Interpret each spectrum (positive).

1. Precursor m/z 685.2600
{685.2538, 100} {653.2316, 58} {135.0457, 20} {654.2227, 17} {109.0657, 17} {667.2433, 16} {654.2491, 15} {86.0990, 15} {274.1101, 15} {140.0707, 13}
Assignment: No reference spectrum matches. No confident formula. Precursor loses CH4O to 653.2316. By mass alone: 109.0657 C7H9O+. It comes off at 3.7 min.

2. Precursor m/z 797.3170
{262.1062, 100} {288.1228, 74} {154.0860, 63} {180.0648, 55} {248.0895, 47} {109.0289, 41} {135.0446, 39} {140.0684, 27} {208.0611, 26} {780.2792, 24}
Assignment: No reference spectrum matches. No confident formula. By mass alone: 109.0289 C6H5O2+. It comes off at 3.7 min.

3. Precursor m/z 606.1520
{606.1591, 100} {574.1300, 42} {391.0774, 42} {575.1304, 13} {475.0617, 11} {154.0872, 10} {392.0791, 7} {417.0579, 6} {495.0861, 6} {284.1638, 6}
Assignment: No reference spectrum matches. No confident formula. By mass alone: 154.0872 C8H12NO2+. It comes off at 3.8 min.

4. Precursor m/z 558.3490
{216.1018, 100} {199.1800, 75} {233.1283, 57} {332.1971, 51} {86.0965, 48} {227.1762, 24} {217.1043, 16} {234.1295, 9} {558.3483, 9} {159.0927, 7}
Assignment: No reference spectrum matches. No confident formula. By mass alone: 159.0927 C10H11N2+, 86.0965 C5H12N+. Possible markers: 86.0965 (leucine or isoleucine immonium). It comes off at 3.8 min.

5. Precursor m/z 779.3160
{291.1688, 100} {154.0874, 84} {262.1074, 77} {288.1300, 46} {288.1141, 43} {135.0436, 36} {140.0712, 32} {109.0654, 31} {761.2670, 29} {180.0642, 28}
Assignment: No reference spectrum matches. No confident formula. By mass alone: 140.0712 C7H10NO2+, 109.0654 C7H9O+. It comes off at 3.8 min.

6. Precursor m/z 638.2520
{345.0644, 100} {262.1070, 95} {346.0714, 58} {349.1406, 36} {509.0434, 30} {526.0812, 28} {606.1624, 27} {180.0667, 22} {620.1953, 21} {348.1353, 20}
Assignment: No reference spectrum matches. No confident formula. It comes off at 3.9 min.

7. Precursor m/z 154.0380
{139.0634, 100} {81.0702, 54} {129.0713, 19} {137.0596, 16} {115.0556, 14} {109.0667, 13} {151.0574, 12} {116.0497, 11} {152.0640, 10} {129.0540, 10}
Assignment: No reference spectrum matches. No confident formula. It comes off at 3.9 min.

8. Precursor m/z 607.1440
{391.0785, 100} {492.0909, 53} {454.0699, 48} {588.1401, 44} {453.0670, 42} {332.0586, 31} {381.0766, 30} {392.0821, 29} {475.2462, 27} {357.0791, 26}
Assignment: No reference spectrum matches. Formula candidates: C26H27N2O15+ (score 0.12, explains 81%). It comes off at 3.9 min.

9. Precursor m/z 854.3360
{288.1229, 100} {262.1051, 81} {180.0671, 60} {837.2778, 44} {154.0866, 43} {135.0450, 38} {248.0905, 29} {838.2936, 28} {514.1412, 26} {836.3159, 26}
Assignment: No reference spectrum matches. No confident formula. By mass alone: 154.0866 C8H12NO2+. It comes off at 3.9 min.

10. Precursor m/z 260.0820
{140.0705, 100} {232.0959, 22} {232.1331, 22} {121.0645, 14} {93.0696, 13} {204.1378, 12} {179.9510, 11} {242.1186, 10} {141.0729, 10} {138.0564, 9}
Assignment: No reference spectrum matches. No confident formula. By mass alone: 93.0696 C7H9+. It comes off at 3.9 min.

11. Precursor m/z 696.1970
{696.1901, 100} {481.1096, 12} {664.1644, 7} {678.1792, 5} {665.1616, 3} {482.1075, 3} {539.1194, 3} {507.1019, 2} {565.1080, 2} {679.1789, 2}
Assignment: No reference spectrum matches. No confident formula. It comes off at 3.9 min.

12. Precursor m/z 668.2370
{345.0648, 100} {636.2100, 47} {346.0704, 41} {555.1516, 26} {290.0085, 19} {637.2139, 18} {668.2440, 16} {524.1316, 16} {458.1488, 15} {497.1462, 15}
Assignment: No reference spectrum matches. No confident formula. Precursor loses CH4O to 636.2100. It comes off at 3.9 min.

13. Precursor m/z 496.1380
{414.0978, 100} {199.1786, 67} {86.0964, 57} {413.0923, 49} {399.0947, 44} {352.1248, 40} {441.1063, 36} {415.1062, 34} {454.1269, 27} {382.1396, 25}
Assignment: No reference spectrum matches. No confident formula. Precursor loses C2H2O to 454.1269. By mass alone: 86.0964 C5H12N+. Possible markers: 86.0964 (leucine or isoleucine immonium). It comes off at 3.9 min.

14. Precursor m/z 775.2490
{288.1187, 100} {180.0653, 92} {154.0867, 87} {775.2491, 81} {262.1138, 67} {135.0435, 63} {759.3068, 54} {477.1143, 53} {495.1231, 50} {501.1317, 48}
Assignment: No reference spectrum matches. No confident formula. By mass alone: 154.0867 C8H12NO2+. It comes off at 3.9 min.

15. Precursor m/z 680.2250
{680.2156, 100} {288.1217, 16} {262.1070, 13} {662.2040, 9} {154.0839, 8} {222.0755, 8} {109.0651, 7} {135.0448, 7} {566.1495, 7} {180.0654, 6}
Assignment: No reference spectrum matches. No confident formula. By mass alone: 109.0651 C7H9O+. It comes off at 3.9 min.

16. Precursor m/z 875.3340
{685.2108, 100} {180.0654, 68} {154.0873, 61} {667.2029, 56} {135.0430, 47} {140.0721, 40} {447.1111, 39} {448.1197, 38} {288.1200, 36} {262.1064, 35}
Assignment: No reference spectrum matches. No confident formula. By mass alone: 154.0873 C8H12NO2+. It comes off at 4.0 min.

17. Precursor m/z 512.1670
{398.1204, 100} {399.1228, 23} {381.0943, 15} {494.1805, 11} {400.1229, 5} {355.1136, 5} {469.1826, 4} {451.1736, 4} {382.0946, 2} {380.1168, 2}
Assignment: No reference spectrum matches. Formula candidates: C25H26N3O9+ (score 0.10, explains 67%). It comes off at 4.0 min.

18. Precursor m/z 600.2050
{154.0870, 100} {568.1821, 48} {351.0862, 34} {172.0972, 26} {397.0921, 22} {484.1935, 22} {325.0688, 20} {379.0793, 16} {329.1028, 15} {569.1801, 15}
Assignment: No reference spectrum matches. No confident formula. By mass alone: 172.0972 C8H14NO3+, 154.0870 C8H12NO2+. It comes off at 4.0 min.

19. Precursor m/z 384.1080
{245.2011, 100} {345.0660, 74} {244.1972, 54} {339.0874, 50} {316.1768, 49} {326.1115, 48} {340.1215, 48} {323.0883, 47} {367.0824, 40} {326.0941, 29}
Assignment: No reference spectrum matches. No confident formula. Precursor loses NH3 to 367.0824, CH3NO to 339.0874. It comes off at 4.0 min.

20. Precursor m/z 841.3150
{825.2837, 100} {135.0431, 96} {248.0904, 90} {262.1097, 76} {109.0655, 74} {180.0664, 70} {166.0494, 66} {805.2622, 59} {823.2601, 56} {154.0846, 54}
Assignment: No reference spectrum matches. No confident formula. By mass alone: 109.0655 C7H9O+. It comes off at 4.0 min.

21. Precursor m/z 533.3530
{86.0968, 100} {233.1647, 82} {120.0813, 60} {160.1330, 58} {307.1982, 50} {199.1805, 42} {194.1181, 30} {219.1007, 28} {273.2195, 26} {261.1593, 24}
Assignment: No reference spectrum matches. No confident formula. By mass alone: 120.0813 C8H10N+, 86.0968 C5H12N+. Possible markers: 120.0813 (phenylalanine immonium), 86.0968 (leucine or isoleucine immonium). It comes off at 4.0 min.

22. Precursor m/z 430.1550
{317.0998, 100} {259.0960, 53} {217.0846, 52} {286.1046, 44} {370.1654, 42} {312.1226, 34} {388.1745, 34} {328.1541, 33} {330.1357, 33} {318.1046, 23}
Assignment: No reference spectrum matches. No confident formula. It comes off at 4.1 min.

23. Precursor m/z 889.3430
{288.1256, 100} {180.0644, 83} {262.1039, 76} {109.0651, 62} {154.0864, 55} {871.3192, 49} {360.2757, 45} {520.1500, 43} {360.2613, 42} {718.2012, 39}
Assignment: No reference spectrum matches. No confident formula. By mass alone: 109.0651 C7H9O+. It comes off at 4.1 min.

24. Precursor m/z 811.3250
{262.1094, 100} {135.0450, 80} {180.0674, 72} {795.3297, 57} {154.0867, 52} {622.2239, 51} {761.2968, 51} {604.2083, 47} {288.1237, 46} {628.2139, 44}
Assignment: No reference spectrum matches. No confident formula. By mass alone: 154.0867 C8H12NO2+. It comes off at 4.1 min.

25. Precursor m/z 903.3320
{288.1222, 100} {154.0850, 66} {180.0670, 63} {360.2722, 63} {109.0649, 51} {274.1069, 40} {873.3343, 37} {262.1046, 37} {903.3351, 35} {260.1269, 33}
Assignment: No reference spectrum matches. No confident formula. By mass alone: 109.0649 C7H9O+. It comes off at 4.1 min.

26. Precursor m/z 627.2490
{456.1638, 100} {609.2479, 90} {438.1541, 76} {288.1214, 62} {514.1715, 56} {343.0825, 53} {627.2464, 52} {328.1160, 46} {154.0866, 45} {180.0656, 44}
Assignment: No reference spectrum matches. No confident formula. By mass alone: 154.0866 C8H12NO2+. It comes off at 4.2 min.

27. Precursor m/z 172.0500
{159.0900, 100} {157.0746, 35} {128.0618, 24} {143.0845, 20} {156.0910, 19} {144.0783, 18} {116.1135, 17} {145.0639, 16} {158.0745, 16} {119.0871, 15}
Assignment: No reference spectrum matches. No confident formula. It comes off at 4.2 min.

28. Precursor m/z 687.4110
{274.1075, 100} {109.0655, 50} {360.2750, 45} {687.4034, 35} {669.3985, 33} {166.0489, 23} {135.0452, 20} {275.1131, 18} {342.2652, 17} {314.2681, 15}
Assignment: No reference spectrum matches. No confident formula. Precursor loses H2O to 669.3985. By mass alone: 109.0655 C7H9O+. It comes off at 4.2 min.

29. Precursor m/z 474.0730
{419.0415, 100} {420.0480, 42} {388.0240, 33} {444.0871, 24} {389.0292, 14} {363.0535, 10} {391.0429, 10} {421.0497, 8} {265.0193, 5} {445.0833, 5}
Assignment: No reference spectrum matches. No confident formula. It comes off at 4.2 min.

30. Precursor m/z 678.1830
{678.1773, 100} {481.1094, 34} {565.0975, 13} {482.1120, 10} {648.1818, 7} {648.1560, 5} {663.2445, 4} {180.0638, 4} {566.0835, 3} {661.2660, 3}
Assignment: Best ion formula, uncertain: C32H33NNaO14+. This ion alone may not settle the call. (p = 0.63). It comes off at 4.2 min.
Peak formulas, by exact mass: 180.0638 = C7H11NNaO3+; 481.1094 = C23H22NaO10+ (loss of C9H11NO4); 678.1773 = precursor

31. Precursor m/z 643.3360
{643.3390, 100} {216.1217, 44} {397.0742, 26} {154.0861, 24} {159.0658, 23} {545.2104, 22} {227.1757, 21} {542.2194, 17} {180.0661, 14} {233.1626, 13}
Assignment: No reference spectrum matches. No confident formula. It comes off at 4.2 min.

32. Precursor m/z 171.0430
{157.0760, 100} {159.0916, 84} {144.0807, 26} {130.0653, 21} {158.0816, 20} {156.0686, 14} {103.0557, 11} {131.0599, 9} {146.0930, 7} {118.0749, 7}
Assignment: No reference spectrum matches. No confident formula. It comes off at 4.3 min.

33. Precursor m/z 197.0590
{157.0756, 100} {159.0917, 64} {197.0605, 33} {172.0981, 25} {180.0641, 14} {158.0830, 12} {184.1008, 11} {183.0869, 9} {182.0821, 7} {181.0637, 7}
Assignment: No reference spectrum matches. No confident formula. It comes off at 4.3 min.

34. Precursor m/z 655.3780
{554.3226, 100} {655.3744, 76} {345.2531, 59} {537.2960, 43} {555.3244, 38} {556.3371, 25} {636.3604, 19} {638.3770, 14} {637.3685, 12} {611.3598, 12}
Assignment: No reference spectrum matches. No confident formula. Precursor loses H2O to 637.3685. It comes off at 4.3 min.

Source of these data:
Organism: Lecanicillium psalliotae
Instrument: Xevo TQ MS
Sample metadata: medium: brown rice; strain: H35
Dataset: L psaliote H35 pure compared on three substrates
Keywords: Hyperparasite fungi
Accession: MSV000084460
